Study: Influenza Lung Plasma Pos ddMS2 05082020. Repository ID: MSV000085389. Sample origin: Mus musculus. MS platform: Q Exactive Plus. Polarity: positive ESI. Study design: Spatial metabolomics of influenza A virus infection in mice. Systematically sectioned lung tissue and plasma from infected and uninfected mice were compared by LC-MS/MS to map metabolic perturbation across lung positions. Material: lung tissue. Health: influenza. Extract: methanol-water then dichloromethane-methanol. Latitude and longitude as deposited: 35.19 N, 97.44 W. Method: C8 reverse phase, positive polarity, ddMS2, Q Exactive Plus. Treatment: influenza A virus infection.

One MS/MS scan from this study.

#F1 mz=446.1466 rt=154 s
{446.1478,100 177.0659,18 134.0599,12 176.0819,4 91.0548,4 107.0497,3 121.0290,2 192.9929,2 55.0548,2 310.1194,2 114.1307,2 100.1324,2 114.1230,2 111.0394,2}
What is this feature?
[M+Na]+ of C26H21N3O3, probably coelenterazine, Oc1ccc(Cc2nc3c(Cc4ccccc4)nc(-c4ccc(O)cc4)cn3c2O)cc1. Class: Imidazopyrazines. Another ion of the same compound would help confirm this.
